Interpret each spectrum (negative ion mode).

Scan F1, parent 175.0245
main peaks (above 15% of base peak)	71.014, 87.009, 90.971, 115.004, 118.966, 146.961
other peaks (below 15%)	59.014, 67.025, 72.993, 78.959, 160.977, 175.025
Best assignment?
The ion is C6H7O6-. Some main peaks are unassigned, so the spectrum may be mixed. The spectrum may be mixed. Elutes at 309 s. CE 60.

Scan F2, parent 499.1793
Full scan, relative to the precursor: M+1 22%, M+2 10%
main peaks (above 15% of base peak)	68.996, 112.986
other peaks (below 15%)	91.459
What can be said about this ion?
The ion is C21H32NaO12-. This ion alone may not settle the call. Elutes at 293 s. CE 60.
Annotated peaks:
68.996 CH2NaO2-
112.986 C2H2NaO4-

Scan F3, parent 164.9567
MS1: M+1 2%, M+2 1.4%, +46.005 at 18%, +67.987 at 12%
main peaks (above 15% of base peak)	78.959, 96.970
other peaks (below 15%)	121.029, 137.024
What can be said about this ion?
Ion CH3NaO6P-, likely [M+Na-2H]- of CH5O6P; structure open. This ion alone may not settle the call. Elutes at 279 s. CE 60.
Annotated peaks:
78.959 O3P- (CH3NaO3 lost)
96.970 H2O4P- (CHNaO2 lost)

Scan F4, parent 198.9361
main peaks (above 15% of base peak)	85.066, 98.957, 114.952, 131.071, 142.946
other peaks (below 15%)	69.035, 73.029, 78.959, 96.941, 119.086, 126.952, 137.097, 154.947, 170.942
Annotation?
Reads as inorganic or metal-containing ion. The spectrum may be mixed. Elutes at 293 s. CE 60.

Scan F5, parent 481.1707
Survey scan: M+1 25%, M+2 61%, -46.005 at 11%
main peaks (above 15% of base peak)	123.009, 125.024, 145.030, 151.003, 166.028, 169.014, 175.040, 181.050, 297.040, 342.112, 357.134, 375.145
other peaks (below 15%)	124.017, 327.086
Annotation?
Ion formula probably C23H29O11-. Elutes at 300 s. CE 60.
Annotated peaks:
124.017 C6H4O3-•
125.024 C6H5O3-
145.030 C9H5O2-
166.028 C8H6O4-•
169.014 C7H5O5-
175.040 C10H7O3-
181.050 C9H9O4-
357.134 C20H21O6-
375.145 C20H23O7-

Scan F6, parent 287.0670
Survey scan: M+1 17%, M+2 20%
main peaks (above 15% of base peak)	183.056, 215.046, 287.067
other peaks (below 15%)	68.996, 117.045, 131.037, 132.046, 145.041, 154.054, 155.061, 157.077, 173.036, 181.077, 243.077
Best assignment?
Ion formula probably C14H11N2O5-. Elutes at 293 s. CE 60.
Annotated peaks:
132.046 C8H6NO-
145.041 C8H5N2O-
155.061 C10H7N2-
157.077 C10H9N2-
173.036 C9H5N2O2-
181.077 C12H9N2-
183.056 C11H7N2O-
215.046 C11H7N2O3- (C3H4O2 lost)
243.077 C13H11N2O3- (CO2 lost)
287.067 precursor

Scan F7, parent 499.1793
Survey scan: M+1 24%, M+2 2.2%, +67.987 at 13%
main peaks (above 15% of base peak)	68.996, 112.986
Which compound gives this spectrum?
The ion is C21H32NaO12-. This ion alone may not settle the call. Elutes at 303 s. CE 60.
Annotated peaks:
68.996 CH2NaO2-
112.986 C2H2NaO4-

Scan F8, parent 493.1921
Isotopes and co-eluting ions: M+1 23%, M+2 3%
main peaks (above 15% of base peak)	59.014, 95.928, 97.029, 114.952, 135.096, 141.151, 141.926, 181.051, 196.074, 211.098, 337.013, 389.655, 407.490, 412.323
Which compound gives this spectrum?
Formula candidates: C21H33O13-, score 0.79. Assuming C21H33O13-: assigned ions: 211.098 C11H15O4-, 181.051 C9H9O4-, 97.029 C5H5O2-, 59.014 C2H3O2-. Elutes at 296 s. CE 60.

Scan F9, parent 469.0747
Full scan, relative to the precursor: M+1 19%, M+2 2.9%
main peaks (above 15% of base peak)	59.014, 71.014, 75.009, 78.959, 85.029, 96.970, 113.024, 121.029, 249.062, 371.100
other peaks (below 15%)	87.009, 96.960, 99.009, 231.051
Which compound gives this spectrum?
Fragments with one fitting formula: 113.024 C5H5O3-, 99.009 C4H3O3-, 87.009 C3H3O3-, 85.029 C4H5O2-, 75.009 C2H3O3-, 71.014 C3H3O2-, 59.014 C2H3O2-. Possible markers: 113.024 (hexuronic acid or hexose fragment). Elutes at 302 s. CE 60.

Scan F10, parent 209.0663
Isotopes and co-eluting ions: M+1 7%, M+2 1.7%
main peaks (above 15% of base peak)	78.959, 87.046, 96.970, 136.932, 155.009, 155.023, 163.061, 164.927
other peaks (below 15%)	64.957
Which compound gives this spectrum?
Ion formula probably C7H13O7-. Some main peaks are unassigned, so the spectrum may be mixed. Elutes at 310 s. CE 60.

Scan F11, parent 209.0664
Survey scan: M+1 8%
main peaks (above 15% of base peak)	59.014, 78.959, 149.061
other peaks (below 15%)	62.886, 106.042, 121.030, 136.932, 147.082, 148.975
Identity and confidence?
Ion formula probably C7H13O7-. Elutes at 283 s. CE 60.
Annotated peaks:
59.014 C2H3O2-

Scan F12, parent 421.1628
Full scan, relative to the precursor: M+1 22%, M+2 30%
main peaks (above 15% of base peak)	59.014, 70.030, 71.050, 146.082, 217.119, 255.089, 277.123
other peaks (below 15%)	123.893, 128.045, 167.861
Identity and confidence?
Fragments with one fitting formula: 146.082 C6H12NO3-, 71.050 C4H7O-, 70.030 C3H4NO-, 59.014 C2H3O2-. Elutes at 294 s. CE 60.

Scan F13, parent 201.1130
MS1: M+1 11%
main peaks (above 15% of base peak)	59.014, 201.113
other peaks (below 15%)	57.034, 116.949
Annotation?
Ion C10H17O4-, likely [M-H]- of C10H18O4; structure open. Elutes at 295 s. CE 60.
Annotated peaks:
59.014 C2H3O2-
201.113 precursor

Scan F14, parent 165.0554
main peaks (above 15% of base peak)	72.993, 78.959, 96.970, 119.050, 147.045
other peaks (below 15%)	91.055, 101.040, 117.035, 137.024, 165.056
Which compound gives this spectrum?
The ion is C9H9O3-. Some main peaks are unassigned, so the spectrum may be mixed. The spectrum may be mixed. Elutes at 309 s. CE 60.

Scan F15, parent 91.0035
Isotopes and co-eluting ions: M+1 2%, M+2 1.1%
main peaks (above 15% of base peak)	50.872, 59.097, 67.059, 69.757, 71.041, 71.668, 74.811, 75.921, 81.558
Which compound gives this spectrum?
Ion formula probably C2H3O4-. Some main peaks are unassigned, so the spectrum may be mixed. Elutes at 308 s. CE 60.

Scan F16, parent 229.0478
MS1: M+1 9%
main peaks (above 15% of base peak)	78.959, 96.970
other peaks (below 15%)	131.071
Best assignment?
Ion formula probably C6H14O7P-. Elutes at 290 s. CE 60.
Annotated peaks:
78.959 O3P-
96.970 H2O4P-

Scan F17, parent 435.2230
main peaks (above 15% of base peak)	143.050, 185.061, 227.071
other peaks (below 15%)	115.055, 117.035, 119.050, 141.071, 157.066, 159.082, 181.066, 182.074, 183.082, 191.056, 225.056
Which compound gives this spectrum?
Ion formula probably C20H35O10-. The spectrum may be mixed. Elutes at 308 s. CE 60.
Annotated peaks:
143.050 C10H7O-
183.082 C13H11O-
185.061 C12H9O2-
227.071 C14H11O3-

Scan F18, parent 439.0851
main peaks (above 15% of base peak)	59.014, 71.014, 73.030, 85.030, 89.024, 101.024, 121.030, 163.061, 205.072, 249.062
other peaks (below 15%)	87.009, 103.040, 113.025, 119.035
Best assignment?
Ion formula probably C17H20NaO12-. This ion alone may not settle the call. The spectrum may be mixed. Elutes at 302 s. CE 60.
Annotated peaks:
59.014 C2H3O2-
71.014 C3H3O2-
73.030 C3H5O2-
85.030 C4H5O2-
87.009 C3H3O3-
89.024 C3H5O3-
101.024 C4H5O3-
103.040 C4H7O3-
113.025 C5H5O3-
119.035 C4H7O4-
121.030 C7H5O2-
163.061 C6H11O5-
205.072 C8H13O6-
249.062 C9H13O8-

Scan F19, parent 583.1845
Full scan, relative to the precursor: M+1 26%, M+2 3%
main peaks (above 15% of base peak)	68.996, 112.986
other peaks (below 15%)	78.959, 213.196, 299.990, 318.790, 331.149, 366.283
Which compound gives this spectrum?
Ion formula probably C21H36NaO17-. This ion alone may not settle the call. Elutes at 302 s. CE 60.
Annotated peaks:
68.996 CH2NaO2-
112.986 C2H2NaO4-

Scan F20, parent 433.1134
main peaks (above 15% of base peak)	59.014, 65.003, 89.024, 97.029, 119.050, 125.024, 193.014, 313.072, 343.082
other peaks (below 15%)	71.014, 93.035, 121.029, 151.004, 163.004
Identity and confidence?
[M-H]- of C21H22O10; probably 8-C-Glucosylnaringenin, O=C1CC(c2ccc(O)cc2)Oc2c1c(O)cc(O)c2C1OC(CO)C(O)C(O)C1O or a near isomer. Likely class: Flavonoids. The spectrum may be mixed. Elutes at 305 s. CE 60.
Structure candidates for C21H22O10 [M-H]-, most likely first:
Hemiphloin, O=C1CC(c2ccc(O)cc2)Oc2cc(O)c(C3OC(CO)C(O)C(O)C3O)c(O)c21, p=17%
8-C-Glucosylnaringenin, O=C1CC(c2ccc(O)cc2)Oc2c1c(O)cc(O)c2C1OC(CO)C(O)C(O)C1O, p=13%
other, p=70%
Annotated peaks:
59.014 C2H3O2-
65.003 C4HO-
71.014 C3H3O2-
89.024 C3H5O3-
93.035 C6H5O-
97.029 C5H5O2-
119.050 C8H7O-
121.029 C7H5O2-
125.024 C6H5O3-
193.014 C9H5O5-
313.072 C17H13O6-
343.082 C18H15O7- (C3H6O3 lost)

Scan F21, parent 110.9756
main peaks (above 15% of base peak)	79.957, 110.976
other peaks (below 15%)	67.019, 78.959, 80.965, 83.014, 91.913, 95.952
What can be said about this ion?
Probably not a sample metabolite as such: magnesium adduct ion, MgC3H3OS-. Elutes at 291 s. CE 60.

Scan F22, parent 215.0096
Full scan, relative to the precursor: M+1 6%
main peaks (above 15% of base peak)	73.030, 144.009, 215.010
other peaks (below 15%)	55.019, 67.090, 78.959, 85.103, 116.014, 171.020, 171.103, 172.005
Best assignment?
Ion C10H3N2O4-, likely [M-H]- of C10H4N2O4; structure open. Elutes at 297 s. CE 60.
Structure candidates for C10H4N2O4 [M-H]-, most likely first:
pyrrolo[3,4-f]isoindole-1,3,5,7-tetrone, O=c1[nH]c(=O)c2cc3c(=O)[nH]c(=O)c3cc12, p=46%
pyrrolo[3,4-e]isoindole-1,3,6,8-tetrone, O=c1[nH]c(=O)c2c1ccc1c(=O)[nH]c(=O)c12, p=6%
3,5-diiminofuro[3,4-f][2]benzofuran-1,7-dione, N=c1oc(=O)c2cc3c(=O)oc(=N)c3cc12, p=4%
pyrrolo[2,3-h][1,2]benzoxazine-3,4,5-trione, O=C1C=C2N=CC=C2c2o[nH]c(=O)c(=O)c21, p=3%
5,7-diiminofuro[3,4-f][2]benzofuran-1,3-dione, N=c1oc(=N)c2cc3c(=O)oc(=O)c3cc12, p=3%
other, p=38%

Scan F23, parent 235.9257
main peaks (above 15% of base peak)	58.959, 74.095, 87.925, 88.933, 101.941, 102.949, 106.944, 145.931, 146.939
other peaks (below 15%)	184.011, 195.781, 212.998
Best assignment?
Reads as inorganic or metal-containing ion. Elutes at 288 s. CE 60.

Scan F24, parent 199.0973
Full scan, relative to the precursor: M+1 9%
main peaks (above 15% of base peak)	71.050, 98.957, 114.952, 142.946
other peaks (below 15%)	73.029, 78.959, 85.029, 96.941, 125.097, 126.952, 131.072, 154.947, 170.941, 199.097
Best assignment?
Ion formula probably C10H15O4-. Some main peaks are unassigned, so the spectrum may be mixed. Elutes at 304 s. CE 60.

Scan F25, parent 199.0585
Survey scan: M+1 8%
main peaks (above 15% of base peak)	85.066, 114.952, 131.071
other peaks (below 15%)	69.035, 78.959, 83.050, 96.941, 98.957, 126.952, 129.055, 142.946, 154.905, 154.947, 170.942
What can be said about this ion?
[M-H+HCOONa]- of C6H12O3; best candidate, uncertain: 2-Hydroxy-4-methylpentanoic acid, CC(C)CC(O)C(=O)O. Likely class: Fatty Acyls. This ion alone may not settle the call. Elutes at 289 s. CE 60.
Annotated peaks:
85.066 C5H9O-
131.071 C6H11O3- (CHNaO2 lost)

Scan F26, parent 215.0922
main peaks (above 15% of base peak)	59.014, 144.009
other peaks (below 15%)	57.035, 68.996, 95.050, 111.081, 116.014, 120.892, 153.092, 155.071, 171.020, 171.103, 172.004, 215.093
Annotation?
Ion formula probably C10H15O5-. This scan alone may not settle the call. The spectrum may be mixed. Elutes at 303 s. CE 60.

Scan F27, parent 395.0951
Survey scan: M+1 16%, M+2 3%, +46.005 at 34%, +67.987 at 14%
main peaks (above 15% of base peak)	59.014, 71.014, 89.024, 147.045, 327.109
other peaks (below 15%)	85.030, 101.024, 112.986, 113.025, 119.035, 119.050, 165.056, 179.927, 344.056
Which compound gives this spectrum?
Ion C16H20NaO10-, likely [M-H+HCOONa]- of C15H20O8; structure open. This ion alone may not settle the call. Elutes at 286 s. CE 60.
Annotated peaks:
59.014 C2H3O2-
71.014 C3H3O2-
85.030 C4H5O2-
89.024 C3H5O3-
101.024 C4H5O3-
113.025 C5H5O3-
119.035 C4H7O4-
119.050 C8H7O-
147.045 C9H7O2-
165.056 C9H9O3-
327.109 C15H19O8- (CHNaO2 lost)

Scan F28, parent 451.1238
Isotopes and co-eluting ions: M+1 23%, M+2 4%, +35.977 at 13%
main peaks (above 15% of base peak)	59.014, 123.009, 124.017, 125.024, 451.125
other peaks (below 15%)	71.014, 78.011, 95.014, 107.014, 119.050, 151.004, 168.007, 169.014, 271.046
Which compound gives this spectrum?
[M-H]- of C21H24O11; a weak lead is 6'-O-Galloylsalidroside, O=C(OCC1OC(OCCc2ccc(O)cc2)C(O)C(O)C1O)c1cc(O)c(O)c(O)c1 or something close to it. Elutes at 298 s. CE 60.
Structure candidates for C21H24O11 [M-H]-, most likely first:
6'-O-Galloylsalidroside, O=C(OCC1OC(OCCc2ccc(O)cc2)C(O)C(O)C1O)c1cc(O)c(O)c(O)c1, p=55%
O=C(OC1C(O)C(CO)OC(OCCc2ccc(O)cc2)C1O)c1cc(O)c(O)c(O)c1, p=3%
other, p=42%
Annotated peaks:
59.014 C2H3O2-
71.014 C3H3O2-
95.014 C5H3O2-
119.050 C8H7O-
124.017 C6H4O3-•
125.024 C6H5O3-
168.007 C7H4O5-•
169.014 C7H5O5-
271.046 C11H11O8-
451.125 precursor

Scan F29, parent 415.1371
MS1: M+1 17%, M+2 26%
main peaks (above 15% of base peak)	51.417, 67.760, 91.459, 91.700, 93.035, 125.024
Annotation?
The ion is C16H28ClO10-. This ion alone may not settle the call. Some main peaks are unassigned, so the spectrum may be mixed. Elutes at 278 s. CE 60.

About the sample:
Mass spectrometer: Thermo Q Exactive Orbitrap
Sample: method: negative mode; run type: pooled QC; chromatography: Reversed phase; ACQUITY UPLC BEH C18 (100 x 2.1mm,1.7um); material: Plant
Dataset: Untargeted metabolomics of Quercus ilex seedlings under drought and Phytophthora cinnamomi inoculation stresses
